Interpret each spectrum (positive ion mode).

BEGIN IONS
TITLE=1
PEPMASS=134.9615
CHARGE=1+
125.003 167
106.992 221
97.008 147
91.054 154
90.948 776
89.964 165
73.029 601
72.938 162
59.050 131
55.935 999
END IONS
Reads as iron adduct ion (FeCH5NO3+). Confidence 0.97. RT 1.3 min.

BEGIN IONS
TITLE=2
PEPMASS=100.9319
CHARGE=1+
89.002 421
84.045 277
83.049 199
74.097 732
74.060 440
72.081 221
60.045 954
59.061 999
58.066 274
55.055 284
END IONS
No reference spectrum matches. No formula scored well. RT 1.3 min.

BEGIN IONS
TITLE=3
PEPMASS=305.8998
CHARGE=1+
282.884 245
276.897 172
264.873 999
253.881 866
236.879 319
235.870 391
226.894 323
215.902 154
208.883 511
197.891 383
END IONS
Likely inorganic or metal-containing ion. Confidence 0.80. RT 1.3 min.

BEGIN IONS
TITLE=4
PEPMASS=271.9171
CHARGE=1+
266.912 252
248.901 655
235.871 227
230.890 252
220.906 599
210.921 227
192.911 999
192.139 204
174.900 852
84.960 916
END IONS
Likely inorganic or metal-containing ion. Confidence 0.80. RT 1.4 min.

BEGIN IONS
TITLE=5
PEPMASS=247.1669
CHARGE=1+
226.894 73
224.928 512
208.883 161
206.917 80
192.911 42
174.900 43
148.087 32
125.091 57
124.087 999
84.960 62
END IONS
Tentative composition C12H19N6+. Confidence 0.68. RT 1.5 min.

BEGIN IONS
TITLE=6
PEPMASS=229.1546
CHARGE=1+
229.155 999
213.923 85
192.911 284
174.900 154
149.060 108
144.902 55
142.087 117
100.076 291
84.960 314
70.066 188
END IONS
Tentative composition C11H21N2O3+. This scan alone may not settle the call. RT 1.6 min.

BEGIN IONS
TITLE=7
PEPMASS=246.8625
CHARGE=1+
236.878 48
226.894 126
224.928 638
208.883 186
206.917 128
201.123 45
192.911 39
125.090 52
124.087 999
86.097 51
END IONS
Likely inorganic or metal-containing ion. Confidence 0.80. RT 1.6 min.

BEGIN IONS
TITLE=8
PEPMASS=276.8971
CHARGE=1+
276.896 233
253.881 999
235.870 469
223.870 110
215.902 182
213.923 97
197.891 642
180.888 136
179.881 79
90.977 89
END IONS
Likely inorganic or metal-containing ion. Confidence 0.80. RT 1.7 min.

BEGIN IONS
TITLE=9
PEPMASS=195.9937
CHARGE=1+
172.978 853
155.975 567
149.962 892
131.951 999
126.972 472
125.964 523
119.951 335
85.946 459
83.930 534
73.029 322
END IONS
Likely inorganic or metal-containing ion. Confidence 0.80. RT 1.7 min.

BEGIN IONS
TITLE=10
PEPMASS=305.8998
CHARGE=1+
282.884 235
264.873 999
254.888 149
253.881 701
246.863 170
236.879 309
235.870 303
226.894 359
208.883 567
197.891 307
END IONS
Likely inorganic or metal-containing ion. Confidence 0.80. RT 1.7 min.

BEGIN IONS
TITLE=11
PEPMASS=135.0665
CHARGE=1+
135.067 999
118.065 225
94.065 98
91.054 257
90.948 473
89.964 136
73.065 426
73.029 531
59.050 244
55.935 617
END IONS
Tentative composition C6H7N4+. This spectrum alone may not be enough to confirm it. Some main peaks are unassigned, so the spectrum may be mixed. RT 1.9 min.

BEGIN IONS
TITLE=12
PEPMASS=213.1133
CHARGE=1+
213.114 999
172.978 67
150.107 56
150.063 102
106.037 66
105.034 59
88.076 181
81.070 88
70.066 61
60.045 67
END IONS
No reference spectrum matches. No formula scored well. Losses from the precursor: C5H8O4 to 81.070. By mass alone: 88.076 C4H10NO+, 81.070 C6H9+, 70.066 C4H8N+, 60.045 C2H6NO+. Commonly read as 70.066 (proline immonium), though other structures fit. RT 1.9 min.

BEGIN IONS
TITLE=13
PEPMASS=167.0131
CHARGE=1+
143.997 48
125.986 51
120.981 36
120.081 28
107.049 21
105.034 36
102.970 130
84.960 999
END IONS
Likely inorganic or metal-containing ion. Confidence 0.80. RT 1.9 min.

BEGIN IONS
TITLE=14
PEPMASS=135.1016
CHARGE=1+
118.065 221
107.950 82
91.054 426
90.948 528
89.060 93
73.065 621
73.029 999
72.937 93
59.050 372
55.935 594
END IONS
C6H15O3+; most likely C6H14O3 as [M+H]+. No structure assigned. Confidence 0.84. RT 2.0 min.
Structure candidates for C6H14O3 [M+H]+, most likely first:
- 2-(2-Ethoxyethoxy)ethanol, CCOCCOCCO, p=0.34
- Diglyme, COCCOCCOC, p=0.17
- 1,2,6-Hexanetriol, OCCCCC(O)CO, p=0.10
- other, p=0.39

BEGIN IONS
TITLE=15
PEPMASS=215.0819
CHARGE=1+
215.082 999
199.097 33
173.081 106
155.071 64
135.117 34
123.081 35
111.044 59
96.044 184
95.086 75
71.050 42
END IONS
C12H11N2O2+; most likely C12H10N2O2 as [M+H]+. No structure assigned. RT 2.1 min.

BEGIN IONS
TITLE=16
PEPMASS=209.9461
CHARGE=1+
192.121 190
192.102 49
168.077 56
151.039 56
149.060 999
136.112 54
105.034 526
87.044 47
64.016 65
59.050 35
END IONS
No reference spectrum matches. No formula scored well. RT 2.1 min.

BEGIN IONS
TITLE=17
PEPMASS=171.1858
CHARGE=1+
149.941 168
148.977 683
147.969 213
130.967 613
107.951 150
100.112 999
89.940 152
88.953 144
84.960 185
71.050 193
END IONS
Tentative composition C10H23N2+. Some main peaks are unassigned, so the spectrum may be mixed. RT 2.2 min.

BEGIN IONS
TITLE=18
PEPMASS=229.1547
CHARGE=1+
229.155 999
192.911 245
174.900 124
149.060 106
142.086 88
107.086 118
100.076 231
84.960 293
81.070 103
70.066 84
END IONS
Tentative composition C11H21N2O3+. Another ion of the same compound would help confirm this. RT 2.4 min.

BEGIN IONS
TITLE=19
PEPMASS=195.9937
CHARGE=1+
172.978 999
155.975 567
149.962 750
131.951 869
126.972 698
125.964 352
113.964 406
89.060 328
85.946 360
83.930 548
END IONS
Likely inorganic or metal-containing ion. Confidence 0.80. RT 2.5 min.

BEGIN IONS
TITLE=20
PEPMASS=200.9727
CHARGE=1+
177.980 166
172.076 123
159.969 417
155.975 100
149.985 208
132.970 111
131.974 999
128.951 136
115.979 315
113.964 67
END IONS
Likely inorganic or metal-containing ion. Confidence 0.80. RT 2.5 min.

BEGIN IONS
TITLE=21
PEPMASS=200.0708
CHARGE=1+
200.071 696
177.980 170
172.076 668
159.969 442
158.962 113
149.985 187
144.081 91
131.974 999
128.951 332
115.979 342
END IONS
Tentative composition C12H10NO2+. Another ion of the same compound would help confirm this. Some main peaks are unassigned, so the spectrum may be mixed. RT 2.6 min.

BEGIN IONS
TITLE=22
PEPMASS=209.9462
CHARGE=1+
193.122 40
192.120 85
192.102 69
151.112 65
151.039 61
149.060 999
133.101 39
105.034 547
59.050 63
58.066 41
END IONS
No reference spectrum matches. No formula scored well. RT 2.6 min.

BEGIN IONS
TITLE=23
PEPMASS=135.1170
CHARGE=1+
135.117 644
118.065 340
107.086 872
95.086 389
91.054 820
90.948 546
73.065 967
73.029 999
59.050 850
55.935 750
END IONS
Ion formula C10H15+; adduct and structure open. RT 2.6 min.

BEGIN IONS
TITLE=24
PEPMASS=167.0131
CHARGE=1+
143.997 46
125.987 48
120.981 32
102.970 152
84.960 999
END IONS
Likely inorganic or metal-containing ion. Confidence 0.80. RT 2.7 min.

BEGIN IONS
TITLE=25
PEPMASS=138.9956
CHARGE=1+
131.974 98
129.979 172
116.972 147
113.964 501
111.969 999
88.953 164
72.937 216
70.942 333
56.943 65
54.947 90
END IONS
Likely inorganic or metal-containing ion. Confidence 0.80. RT 2.7 min.

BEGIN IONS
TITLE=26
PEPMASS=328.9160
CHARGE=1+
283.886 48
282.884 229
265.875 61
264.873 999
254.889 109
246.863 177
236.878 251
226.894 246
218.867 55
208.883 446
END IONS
Likely inorganic or metal-containing ion. Confidence 0.80. RT 2.8 min.

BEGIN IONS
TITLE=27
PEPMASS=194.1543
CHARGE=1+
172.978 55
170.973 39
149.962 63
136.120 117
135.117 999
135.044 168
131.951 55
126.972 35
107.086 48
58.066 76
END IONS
Tentative composition C12H20NO+. This spectrum alone may not be enough to confirm it. Confidence 0.73. RT 2.8 min.

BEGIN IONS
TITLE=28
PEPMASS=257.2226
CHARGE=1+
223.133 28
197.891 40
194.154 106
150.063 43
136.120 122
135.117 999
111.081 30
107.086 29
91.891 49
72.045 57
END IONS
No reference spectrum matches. Ranked ion formulas (unconfirmed): C14H29N2O2+ (57% of fragment height). By mass alone: 135.117 C10H15+, 72.045 C3H6NO+. RT 2.9 min.

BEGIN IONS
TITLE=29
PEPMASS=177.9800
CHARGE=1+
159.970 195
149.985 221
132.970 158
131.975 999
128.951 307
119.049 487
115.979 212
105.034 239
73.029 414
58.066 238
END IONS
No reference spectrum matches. No formula scored well. Losses from the precursor: H2O to 159.970, CO to 149.985, CH2O2 to 131.975. RT 2.9 min.

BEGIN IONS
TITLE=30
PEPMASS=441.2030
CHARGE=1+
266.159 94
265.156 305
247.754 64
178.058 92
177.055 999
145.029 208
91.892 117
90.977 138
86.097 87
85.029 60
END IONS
Tentatively Diferuloyl putrescine, COc1cc(C=CC(=O)NCCCCNC(=O)C=Cc2ccc(O)c(OC)c2)ccc1O (C24H28N2O6, [M+H]+). Class: Cinnamic acids and derivatives. This scan alone may not settle the call. Confidence 0.52. RT 3.1 min.
Structure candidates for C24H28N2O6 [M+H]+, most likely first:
- Diferuloyl putrescine, COc1cc(C=CC(=O)NCCCCNC(=O)C=Cc2ccc(O)c(OC)c2)ccc1O, p=0.52
- COc1cc(C=CC(=O)N(CCCCN)C(=O)C=Cc2ccc(O)c(OC)c2)ccc1O, p=0.07
- other, p=0.41

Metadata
Source: Mus musculus
Acquired on: Q Exactive
Study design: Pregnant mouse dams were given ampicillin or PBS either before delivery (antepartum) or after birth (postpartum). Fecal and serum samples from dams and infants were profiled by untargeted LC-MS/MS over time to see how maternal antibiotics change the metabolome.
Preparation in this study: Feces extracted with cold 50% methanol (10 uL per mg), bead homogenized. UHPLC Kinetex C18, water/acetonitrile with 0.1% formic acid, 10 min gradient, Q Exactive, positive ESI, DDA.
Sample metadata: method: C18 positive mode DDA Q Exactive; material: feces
Title: Maternal Infant Mouse Antibiotics
